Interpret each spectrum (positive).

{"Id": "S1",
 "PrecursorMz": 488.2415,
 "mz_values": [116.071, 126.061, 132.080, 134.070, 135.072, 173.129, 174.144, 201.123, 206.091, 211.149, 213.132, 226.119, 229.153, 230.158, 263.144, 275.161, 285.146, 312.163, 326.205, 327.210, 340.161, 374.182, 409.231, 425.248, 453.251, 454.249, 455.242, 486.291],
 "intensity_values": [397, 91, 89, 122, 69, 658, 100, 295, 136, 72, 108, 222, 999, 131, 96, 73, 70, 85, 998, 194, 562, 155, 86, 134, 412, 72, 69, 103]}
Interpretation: Small ions: 116.071 C5H10NO2+. Observed at 226 s.

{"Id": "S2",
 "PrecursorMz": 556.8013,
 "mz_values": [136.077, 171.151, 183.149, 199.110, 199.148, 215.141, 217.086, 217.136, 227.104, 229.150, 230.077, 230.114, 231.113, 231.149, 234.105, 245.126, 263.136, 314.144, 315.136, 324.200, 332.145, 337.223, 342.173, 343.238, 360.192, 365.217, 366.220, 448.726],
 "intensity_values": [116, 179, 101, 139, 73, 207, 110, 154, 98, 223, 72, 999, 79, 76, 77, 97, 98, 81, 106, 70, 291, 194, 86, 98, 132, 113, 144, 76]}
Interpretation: No confident match or formula. Observed at 226 s.

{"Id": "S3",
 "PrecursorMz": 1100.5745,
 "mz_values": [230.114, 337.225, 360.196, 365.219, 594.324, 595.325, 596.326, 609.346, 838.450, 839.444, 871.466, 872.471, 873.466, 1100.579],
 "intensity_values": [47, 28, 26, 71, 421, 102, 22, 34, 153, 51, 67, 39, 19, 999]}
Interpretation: Composition C55H78N11O13+; not identified further. Observed at 228 s.

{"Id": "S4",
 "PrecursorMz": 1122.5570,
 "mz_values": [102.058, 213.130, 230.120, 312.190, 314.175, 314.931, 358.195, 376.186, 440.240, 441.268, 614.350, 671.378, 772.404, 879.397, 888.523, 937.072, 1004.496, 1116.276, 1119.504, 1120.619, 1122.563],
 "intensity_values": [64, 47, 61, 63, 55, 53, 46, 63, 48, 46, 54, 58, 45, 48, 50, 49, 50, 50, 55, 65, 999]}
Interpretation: Likely formula C55H77N11O13 ([M+Na]+, ion C55H77N11NaO13+). Another ion of the same compound would help confirm this. Observed at 230 s.

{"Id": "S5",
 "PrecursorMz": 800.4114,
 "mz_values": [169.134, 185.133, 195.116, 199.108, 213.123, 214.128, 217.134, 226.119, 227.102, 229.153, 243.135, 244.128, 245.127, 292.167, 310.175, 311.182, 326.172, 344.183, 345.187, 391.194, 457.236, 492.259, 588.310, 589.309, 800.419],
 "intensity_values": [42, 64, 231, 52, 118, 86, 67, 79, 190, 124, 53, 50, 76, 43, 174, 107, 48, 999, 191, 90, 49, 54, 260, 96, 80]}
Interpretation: Likely formula C39H57N7O11 ([M+H]+, ion C39H58N7O11+). Likely class: Carboxylic acids and derivatives. Observed at 232 s.
Peak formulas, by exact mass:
- m/z 169.134 C9H17N2O+
- m/z 185.133 C14H17+
- m/z 195.116 C15H15+
- m/z 199.108 C9H15N2O3+
- m/z 213.123 C10H17N2O3+
- m/z 217.134 C13H17N2O+
- m/z 226.119 C10H16N3O3+
- m/z 229.153 C11H21N2O3+
- m/z 800.419 C39H58N7O11+ precursor

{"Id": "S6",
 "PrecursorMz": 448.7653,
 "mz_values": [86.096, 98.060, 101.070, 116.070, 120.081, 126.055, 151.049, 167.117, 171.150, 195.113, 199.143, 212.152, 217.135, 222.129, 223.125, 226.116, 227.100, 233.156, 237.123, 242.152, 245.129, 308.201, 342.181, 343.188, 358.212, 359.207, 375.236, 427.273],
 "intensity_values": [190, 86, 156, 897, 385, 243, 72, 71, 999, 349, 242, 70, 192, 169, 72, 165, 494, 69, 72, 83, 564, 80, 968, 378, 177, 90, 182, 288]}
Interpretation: Small ions: 116.070 C5H10NO2+, 101.070 C4H9N2O+, 86.096 C5H12N+. Possible markers: 86.096 (leucine or isoleucine immonium). Observed at 234 s.

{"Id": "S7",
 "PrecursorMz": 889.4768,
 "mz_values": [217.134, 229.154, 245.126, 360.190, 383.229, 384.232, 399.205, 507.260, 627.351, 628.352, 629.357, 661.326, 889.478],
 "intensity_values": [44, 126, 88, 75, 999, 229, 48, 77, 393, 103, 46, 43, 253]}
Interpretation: Tentatively CCC(C)C(NC(=O)C1CCCN1C(=O)CNC(=O)C1CCCN1C(=O)C(Cc1ccccc1)NC(=O)C1CCCN1C(=O)C(Cc1ccc(O)cc1)NC(=O)C(N)C(C)C)C(=O)O or a related isomer (C46H64N8O10, [M+H]+). Likely class: Carboxylic acids and derivatives. Observed at 241 s.
Peak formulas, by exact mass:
- m/z 217.134 C13H17N2O+
- m/z 889.478 C46H65N8O10+ precursor
Chance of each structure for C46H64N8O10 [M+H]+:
- CCC(C)C(NC(=O)C1CCCN1C(=O)CNC(=O)C1CCCN1C(=O)C(Cc1ccccc1)NC(=O)C1CCCN1C(=O)C(Cc1ccc(O)cc1)NC(=O)C(N)C(C)C)C(=O)O, p=0.38
- not listed, p=0.62

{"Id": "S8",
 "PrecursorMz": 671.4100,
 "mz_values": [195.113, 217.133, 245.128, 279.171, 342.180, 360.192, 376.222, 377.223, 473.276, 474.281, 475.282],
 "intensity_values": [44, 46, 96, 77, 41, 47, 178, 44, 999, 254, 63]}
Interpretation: Tentatively CC(C)CC(NC(=O)C(Cc1ccccc1)NC(=O)C1CCCN1C(=O)C1CCCN1C(=O)C(NC(=O)C(N)C(C)C)C(C)C)C(=O)O or a related isomer (C35H54N6O7, [M+H]+). Likely class: Polypeptides. Observed at 241 s.
Peak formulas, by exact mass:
- m/z 195.113 C10H15N2O2+
- m/z 217.133 C13H17N2O+
- m/z 245.128 C14H17N2O2+
Chance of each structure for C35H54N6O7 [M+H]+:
- CC(C)CC(NC(=O)C(Cc1ccccc1)NC(=O)C1CCCN1C(=O)C1CCCN1C(=O)C(NC(=O)C(N)C(C)C)C(C)C)C(=O)O, p=0.58
- CCC(C)C(NC(=O)C(Cc1ccccc1)NC(=O)C1CCCN1C(=O)C1CCCN1C(=O)C(NC(=O)C(N)C(C)C)C(C)C)C(=O)O (in silico), p=0.05
- not listed, p=0.37

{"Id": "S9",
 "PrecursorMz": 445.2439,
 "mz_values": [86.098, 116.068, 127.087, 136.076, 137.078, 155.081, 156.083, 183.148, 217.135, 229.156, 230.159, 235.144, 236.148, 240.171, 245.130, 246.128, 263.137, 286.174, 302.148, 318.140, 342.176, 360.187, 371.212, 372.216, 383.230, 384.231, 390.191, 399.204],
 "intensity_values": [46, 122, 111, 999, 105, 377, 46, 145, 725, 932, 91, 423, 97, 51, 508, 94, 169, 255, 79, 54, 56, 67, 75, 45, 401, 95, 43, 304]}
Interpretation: Neutral losses: C2H6O to 399.204. Formula candidates: C23H33N4O5+ (score 0.09, explains 97%). Observed at 241 s.

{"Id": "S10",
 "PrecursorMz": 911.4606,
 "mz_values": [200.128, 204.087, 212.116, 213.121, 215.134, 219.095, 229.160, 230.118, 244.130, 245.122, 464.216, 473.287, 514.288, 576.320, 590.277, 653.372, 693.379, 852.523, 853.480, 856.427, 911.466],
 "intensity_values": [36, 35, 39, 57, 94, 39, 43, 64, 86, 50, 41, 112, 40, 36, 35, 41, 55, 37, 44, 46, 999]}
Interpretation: Tentatively CCC(C)C(NC(=O)C1CCCN1C(=O)CNC(=O)C1CCCN1C(=O)C(Cc1ccccc1)NC(=O)C1CCCN1C(=O)C(Cc1ccc(O)cc1)NC(=O)C(N)C(C)C)C(=O)O or a related isomer (C46H64N8O10, [M+Na]+). Likely class: Carboxylic acids and derivatives. Another ion of the same compound would help confirm this. Observed at 241 s.
Peak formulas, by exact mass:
- m/z 200.128 C10H18NO3+
- m/z 229.160 C16H21O+
- m/z 911.466 C46H64N8NaO10+ precursor

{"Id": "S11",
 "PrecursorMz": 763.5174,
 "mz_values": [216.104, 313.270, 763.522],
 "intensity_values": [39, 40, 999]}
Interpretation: Tentative composition C38H76NaO13+. This scan alone may not settle the call. Observed at 508 s.

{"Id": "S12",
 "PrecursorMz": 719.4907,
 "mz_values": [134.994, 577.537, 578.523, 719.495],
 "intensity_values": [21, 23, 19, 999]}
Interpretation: Composition C36H72NaO12+; not identified further. Likely class: Fatty Acyls. Another ion of the same compound would help confirm this. Observed at 511 s.
Peak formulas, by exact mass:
- m/z 134.994 C3H3O6+
- m/z 719.495 C36H72NaO12+ precursor

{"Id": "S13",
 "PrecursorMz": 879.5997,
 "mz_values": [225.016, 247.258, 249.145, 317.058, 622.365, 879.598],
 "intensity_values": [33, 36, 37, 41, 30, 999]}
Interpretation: Tentative composition C44H88NaO15+. Another ion of the same compound would help confirm this. Observed at 549 s.

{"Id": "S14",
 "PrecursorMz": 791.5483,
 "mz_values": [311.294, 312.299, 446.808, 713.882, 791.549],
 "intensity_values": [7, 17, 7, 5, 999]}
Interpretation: Likely formula C40H80O13 ([M+Na]+, ion C40H80NaO13+). Another ion of the same compound would help confirm this. Observed at 553 s.
Peak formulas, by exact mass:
- m/z 311.294 C20H39O2+
- m/z 791.549 C40H80NaO13+ precursor

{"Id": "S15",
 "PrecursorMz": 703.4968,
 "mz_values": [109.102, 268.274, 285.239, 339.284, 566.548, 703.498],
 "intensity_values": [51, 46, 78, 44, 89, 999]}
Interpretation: Composition C36H72NaO11+; not identified further. Another ion of the same compound would help confirm this. Observed at 553 s.

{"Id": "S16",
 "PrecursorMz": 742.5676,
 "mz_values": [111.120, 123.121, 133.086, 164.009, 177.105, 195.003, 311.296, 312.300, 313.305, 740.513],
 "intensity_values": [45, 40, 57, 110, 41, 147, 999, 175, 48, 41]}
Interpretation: Tentatively CCCCCCCCCCCCCCCCCC(=O)OCCOCCOCCOCCOCCOCCOCCOCCOCCOCCO or a related isomer (C38H76O12, [M+NH4]+). Likely class: Fatty Acyls. Observed at 555 s.
Peak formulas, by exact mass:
- m/z 133.086 C6H13O3+
- m/z 311.296 C20H39O2+
Chance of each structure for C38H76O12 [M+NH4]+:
- CCCCCCCCCCCCCCCCCC(=O)OCCOCCOCCOCCOCCOCCOCCOCCOCCOCCO, p=0.65
- not listed, p=0.35

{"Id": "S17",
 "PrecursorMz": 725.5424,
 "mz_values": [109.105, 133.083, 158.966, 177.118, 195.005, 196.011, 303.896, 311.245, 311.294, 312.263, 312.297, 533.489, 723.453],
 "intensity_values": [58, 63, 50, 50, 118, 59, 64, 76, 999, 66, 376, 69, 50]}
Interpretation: Tentatively CCCCCCCCCCCCCCCCCC(=O)OCCOCCOCCOCCOCCOCCOCCOCCOCCOCCO or a related isomer (C38H76O12, [M+H]+). This scan alone may not settle the call. Observed at 555 s.
Peak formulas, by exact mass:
- m/z 311.294 C20H39O2+
- m/z 533.489 C35H65O3+
Chance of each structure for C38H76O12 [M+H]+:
- CCCCCCCCCCCCCCCCCC(=O)OCCOCCOCCOCCOCCOCCOCCOCCOCCOCCO, p=0.53
- not listed, p=0.47

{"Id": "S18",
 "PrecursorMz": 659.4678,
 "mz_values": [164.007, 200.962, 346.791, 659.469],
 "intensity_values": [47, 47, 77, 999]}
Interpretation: Tentative composition C34H68NaO10+. Another ion of the same compound would help confirm this. Observed at 555 s.

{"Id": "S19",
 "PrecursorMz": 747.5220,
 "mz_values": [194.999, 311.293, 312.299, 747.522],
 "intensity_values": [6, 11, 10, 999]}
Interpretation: Tentatively CCCCCCCCCCCCCCCCCC(=O)OCCOCCOCCOCCOCCOCCOCCOCCOCCOCCO or a related isomer (C38H76O12, [M+Na]+). Another ion of the same compound would help confirm this. Observed at 556 s.
Peak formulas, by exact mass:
- m/z 311.293 C20H39O2+
- m/z 747.522 C38H76NaO12+ precursor

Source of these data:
Acquired on: maXis
Sample: setting: bioreactor; time: 24 h
Data set: Bile Acid Bioreactor Samples
Keywords: Bile Acids
